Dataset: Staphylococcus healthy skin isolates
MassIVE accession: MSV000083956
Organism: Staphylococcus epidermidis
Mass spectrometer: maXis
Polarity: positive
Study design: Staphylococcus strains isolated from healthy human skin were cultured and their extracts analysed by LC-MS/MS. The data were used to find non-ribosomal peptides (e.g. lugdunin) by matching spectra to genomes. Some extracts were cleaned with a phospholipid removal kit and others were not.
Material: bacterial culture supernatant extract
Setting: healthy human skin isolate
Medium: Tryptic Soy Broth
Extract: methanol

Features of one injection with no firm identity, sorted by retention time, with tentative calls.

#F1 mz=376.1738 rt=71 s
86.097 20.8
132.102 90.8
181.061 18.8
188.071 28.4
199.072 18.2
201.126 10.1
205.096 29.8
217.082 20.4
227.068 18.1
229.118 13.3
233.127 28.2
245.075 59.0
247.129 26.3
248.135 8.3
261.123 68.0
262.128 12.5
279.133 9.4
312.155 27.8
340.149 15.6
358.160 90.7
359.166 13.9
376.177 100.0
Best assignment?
Low-mass fragments fit 86.097 C5H12N+. Candidate ion formulas, none certain: C15H26N3O8+ (score 0.09, explains 100%). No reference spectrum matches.

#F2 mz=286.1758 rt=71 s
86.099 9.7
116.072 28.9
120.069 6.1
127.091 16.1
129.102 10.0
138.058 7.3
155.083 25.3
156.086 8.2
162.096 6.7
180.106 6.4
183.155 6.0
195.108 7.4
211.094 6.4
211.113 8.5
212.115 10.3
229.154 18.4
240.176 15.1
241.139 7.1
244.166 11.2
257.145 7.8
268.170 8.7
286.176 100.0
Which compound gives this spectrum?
Losses from the precursor: C2H2O to 244.166. Best ion formula, uncertain: C13H24N3O4+. This scan alone may not settle the call.

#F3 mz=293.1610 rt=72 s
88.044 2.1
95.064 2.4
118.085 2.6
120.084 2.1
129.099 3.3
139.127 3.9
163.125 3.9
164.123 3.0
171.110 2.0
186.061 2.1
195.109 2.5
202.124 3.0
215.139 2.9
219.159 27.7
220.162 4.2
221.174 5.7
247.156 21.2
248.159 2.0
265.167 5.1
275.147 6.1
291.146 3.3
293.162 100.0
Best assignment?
Losses from the precursor: CO to 265.167, CH2O2 to 247.156. Best ion formula, uncertain: C14H21N4O3+. This scan alone may not settle the call. Confidence 0.73.

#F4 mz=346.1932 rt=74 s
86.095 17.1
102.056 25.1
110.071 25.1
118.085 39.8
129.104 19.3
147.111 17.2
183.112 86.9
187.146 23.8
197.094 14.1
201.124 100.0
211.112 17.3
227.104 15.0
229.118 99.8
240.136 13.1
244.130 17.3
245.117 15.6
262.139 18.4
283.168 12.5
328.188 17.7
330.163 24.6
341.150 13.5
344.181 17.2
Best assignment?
C15H28N3O6+; most likely C15H27N3O6 as [M+H]+. No structure assigned. Confidence 0.77.
Structure candidates for C15H27N3O6 [M+H]+, most likely first: Glu-Val-Val, CC(C)C(NC(=O)C(NC(=O)C(N)CCC(=O)O)C(C)C)C(=O)O: 36%; not listed: 64%

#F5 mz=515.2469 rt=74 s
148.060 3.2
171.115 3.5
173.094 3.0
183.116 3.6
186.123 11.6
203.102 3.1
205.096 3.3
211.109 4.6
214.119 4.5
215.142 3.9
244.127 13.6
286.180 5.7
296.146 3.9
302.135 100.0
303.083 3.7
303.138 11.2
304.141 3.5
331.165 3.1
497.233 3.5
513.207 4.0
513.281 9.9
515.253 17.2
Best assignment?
C21H35N6O9+; most likely C21H34N6O9 as [M+H]+. No structure assigned. Confidence 0.89.
Structure candidates for C21H34N6O9 [M+H]+, most likely first: CC(C)C(NC(=O)C(N)CC(N)=O)C(=O)N1CCCC1C(=O)NCC(=O)NC(CCC(=O)O)C(=O)O (in silico): 13%; not listed: 87%

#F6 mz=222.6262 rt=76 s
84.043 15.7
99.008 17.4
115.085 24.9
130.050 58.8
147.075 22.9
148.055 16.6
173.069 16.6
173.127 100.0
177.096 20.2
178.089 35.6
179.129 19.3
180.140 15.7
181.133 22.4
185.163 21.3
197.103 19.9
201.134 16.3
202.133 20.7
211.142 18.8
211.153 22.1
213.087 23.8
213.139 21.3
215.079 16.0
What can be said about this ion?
No confident formula. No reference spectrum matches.

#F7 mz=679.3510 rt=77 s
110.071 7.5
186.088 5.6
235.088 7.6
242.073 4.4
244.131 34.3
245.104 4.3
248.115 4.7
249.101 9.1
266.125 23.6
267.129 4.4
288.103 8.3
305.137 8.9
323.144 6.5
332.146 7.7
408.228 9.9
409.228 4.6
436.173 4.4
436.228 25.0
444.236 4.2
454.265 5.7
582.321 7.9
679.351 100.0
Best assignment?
Best ion formula, uncertain: C29H47N10O9+. Confidence 0.58.
Structure candidates for C29H46N10O9 [M+H]+, most likely first: CC(C)CC(NC(=O)CNC(=O)C(CCC(N)=O)NC(=O)C(N)Cc1cnc[nH]1)C(=O)N1CCCC1C(=O)NC(CCC(N)=O)C(=O)O: 43%; not listed: 57%

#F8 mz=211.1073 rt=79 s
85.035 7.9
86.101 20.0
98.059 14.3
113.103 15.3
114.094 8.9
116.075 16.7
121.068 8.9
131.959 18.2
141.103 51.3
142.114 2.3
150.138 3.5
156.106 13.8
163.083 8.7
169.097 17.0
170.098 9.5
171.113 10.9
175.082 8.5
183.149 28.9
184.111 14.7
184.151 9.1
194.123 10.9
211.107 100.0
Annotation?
Losses from the precursor: C2H2O to 169.097. Best ion formula, uncertain: C10H15N2O3+. This scan alone may not settle the call.

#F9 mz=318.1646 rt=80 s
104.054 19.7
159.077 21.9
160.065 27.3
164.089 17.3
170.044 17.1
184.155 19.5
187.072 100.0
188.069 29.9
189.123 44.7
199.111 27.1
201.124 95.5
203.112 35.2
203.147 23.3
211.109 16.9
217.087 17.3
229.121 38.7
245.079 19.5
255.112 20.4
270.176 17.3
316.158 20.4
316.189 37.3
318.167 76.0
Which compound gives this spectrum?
Losses from the precursor: C5H7NO3 to 189.123. Best ion formula, uncertain: C13H24N3O6+. This scan alone may not settle the call. Confidence 0.74.
Structure candidates for C13H23N3O6 [M+H]+, most likely first: Glu-Gly-Ile, CCC(C)C(NC(=O)CNC(=O)C(N)CCC(=O)O)C(=O)O: 11%; Glu-Gly-Leu, CC(C)CC(NC(=O)CNC(=O)C(N)CCC(=O)O)C(=O)O: 3%; not listed: 86%

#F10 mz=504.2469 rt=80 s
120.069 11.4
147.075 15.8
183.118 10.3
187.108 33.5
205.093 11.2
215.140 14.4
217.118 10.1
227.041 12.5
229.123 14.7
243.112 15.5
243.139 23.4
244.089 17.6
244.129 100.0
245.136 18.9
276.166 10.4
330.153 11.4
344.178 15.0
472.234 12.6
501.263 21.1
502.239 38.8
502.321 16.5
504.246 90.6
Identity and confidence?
C24H34N5O7+; most likely C24H33N5O7 as [M+H]+. No structure assigned. This scan alone may not settle the call. Confidence 0.83.
Structure candidates for C24H33N5O7 [M+H]+, most likely first: NC(=O)CCC(NC(=O)C1CCCN1C(=O)C(Cc1ccc(O)cc1)NC(=O)C1CCCN1)C(=O)O (in silico): 13%; not listed: 87%

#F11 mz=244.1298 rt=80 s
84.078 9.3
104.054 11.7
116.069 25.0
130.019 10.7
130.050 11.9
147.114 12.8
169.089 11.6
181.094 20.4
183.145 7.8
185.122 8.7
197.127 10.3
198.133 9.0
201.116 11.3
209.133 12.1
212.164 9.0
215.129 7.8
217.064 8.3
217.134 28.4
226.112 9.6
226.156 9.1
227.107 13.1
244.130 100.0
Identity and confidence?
Low-mass fragments fit 116.069 C5H10NO2+. No confident formula. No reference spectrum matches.

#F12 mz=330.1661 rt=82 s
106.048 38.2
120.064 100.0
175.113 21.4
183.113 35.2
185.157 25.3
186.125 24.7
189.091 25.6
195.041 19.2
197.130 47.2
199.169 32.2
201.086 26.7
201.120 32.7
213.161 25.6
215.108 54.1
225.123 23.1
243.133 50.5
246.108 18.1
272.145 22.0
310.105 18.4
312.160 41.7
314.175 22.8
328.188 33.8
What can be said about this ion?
Best ion formula, uncertain: C14H24N3O6+. This scan alone may not settle the call. Confidence 0.71.

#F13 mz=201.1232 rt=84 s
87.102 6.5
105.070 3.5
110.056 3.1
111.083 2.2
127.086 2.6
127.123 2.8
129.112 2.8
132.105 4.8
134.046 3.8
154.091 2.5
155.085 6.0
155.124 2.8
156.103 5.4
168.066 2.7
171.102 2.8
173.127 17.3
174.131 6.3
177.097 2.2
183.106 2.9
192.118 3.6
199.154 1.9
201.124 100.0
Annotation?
Losses from the precursor: CH3NO to 156.103, C2H2O3 to 127.123. Composition C9H17N2O3+; not identified further. This scan alone may not settle the call.

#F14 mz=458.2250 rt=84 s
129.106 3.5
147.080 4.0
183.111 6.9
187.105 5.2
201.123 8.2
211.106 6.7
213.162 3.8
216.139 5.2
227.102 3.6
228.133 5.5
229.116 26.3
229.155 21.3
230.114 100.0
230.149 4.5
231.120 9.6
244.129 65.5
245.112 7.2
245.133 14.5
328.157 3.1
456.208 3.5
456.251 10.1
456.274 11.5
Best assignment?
C19H32N5O8+; most likely C19H31N5O8 as [M+H]+. No structure assigned. Confidence 0.77.
Structure candidates for C19H31N5O8 [M+H]+, most likely first: CC(C)C(NC(=O)C(N)CCC(=O)O)C(=O)N1CCCC1C(=O)NC(CC(N)=O)C(=O)O (in silico): 16%; not listed: 84%

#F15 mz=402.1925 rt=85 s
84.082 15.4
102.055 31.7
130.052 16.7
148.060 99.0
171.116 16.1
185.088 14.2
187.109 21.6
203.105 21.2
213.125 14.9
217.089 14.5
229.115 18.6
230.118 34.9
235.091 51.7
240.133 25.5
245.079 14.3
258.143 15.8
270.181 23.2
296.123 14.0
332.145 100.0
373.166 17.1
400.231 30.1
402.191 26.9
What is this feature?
Low-mass fragments fit 102.055 C4H8NO2+, 84.082 C5H10N+. No confident formula. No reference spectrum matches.

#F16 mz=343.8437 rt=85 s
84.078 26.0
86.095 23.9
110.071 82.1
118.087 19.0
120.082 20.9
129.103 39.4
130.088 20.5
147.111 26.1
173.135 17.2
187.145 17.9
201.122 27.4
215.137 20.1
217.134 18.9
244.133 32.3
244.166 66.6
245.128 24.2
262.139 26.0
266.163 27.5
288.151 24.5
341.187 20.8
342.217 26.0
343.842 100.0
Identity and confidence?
Low-mass fragments fit 130.088 C6H12NO2+, 118.087 C5H12NO2+, 86.095 C5H12N+. No confident formula. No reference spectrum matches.

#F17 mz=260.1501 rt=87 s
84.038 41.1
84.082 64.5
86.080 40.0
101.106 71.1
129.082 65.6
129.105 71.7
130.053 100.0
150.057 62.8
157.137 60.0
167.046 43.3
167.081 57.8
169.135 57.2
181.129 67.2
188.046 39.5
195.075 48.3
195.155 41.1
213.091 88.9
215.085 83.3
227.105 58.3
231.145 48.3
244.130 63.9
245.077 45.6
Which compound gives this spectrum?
Best ion formula, uncertain: C12H22NO5+. This scan alone may not settle the call. Much of the strong signal is not assigned to this ion.

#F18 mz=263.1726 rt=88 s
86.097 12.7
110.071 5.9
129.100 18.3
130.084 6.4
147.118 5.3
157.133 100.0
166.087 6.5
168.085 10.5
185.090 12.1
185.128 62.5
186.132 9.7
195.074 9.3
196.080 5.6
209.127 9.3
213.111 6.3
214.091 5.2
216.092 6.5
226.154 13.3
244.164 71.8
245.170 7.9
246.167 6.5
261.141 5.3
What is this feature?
Losses from the precursor: C6H6 to 185.128. Low-mass fragments fit 86.097 C5H12N+. No confident formula. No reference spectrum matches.

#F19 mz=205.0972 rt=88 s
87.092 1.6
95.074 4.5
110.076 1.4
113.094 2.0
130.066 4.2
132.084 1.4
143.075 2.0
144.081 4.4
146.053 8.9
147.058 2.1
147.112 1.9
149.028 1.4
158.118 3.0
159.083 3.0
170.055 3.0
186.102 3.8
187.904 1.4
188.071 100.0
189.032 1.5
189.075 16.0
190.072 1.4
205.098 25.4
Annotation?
Losses from the precursor: NH3 to 188.071. [M+H]+ of C11H12N2O2, probably Tryptophan, NC(Cc1c[nH]c2ccccc12)C(=O)O. Likely class: Indoles and derivatives. This scan alone may not settle the call. Confidence 0.87.
Structure candidates for C11H12N2O2 [M+H]+, most likely first: Tryptophan, NC(Cc1c[nH]c2ccccc12)C(=O)O: 87%; not listed: 13%

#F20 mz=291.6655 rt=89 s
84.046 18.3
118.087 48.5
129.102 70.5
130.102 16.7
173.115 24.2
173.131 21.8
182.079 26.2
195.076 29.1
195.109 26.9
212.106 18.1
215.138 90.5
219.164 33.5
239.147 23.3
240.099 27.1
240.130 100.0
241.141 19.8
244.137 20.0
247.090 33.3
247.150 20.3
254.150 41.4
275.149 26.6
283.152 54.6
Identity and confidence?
Low-mass fragments fit 84.046 C4H6NO+. No confident formula. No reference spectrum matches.

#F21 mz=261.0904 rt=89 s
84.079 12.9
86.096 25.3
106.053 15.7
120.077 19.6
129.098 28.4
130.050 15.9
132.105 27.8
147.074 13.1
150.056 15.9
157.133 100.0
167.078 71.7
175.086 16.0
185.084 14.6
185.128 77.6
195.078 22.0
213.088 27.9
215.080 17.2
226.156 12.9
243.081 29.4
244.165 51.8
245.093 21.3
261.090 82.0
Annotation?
Losses from the precursor: H2O to 243.081, CH4S to 213.088. Tentatively PyroGlu-Met, CSCCC(NC(=O)C1CCC(=O)N1)C(=O)O or a related isomer (C10H16N2O4S, [M+H]+). This scan alone may not settle the call. Confidence 0.66.
Structure candidates for C10H16N2O4S [M+H]+, most likely first: PyroGlu-Met, CSCCC(NC(=O)C1CCC(=O)N1)C(=O)O: 27%; not listed: 73%

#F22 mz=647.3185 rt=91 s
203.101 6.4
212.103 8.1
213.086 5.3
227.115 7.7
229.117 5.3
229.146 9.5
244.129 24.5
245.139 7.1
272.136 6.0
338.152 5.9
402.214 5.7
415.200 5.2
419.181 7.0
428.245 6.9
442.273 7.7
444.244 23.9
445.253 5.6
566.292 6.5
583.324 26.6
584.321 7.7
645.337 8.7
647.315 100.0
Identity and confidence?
Losses from the precursor: C8H13NO5 to 444.244. Best ion formula, uncertain: C26H47N8O9S+. This scan alone may not settle the call. Confidence 0.77.
